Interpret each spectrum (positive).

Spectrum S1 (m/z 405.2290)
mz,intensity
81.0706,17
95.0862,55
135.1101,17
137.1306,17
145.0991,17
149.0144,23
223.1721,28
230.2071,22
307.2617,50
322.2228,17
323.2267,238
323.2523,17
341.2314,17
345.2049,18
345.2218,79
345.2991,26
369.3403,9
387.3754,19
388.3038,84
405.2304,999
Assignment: Small ions: 95.0862 C7H11+, 81.0706 C6H9+. Eluted at 188 s.

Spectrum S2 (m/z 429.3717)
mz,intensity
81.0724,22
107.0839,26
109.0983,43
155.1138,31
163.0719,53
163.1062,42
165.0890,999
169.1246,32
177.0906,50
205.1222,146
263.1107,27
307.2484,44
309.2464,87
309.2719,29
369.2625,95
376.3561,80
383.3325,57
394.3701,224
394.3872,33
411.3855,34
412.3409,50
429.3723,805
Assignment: Ion formula C29H49O2+; adduct and structure open. Eluted at 188 s.

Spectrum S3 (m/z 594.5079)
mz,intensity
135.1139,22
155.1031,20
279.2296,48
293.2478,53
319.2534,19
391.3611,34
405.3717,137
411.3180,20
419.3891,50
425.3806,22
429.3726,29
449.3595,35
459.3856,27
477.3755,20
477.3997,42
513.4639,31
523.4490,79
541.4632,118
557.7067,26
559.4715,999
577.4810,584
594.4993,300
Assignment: Ion C36H68NO5+, likely [M+NH4]+ of C36H64O5; structure open. Estimated probability 0.85. Eluted at 189 s.
Assigned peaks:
293.2478 = C19H33O2+
405.3717 = C27H49O2+
419.3891 = C28H51O2+
523.4490 = C36H59O2+ (loss of H9NO3)
541.4632 = C36H61O3+ (loss of 2 H2O + NH3)
559.4715 = C36H63O4+ (loss of H2O + NH3)
577.4810 = C36H65O5+ (loss of NH3)

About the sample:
Study organism: Homo sapiens
Study: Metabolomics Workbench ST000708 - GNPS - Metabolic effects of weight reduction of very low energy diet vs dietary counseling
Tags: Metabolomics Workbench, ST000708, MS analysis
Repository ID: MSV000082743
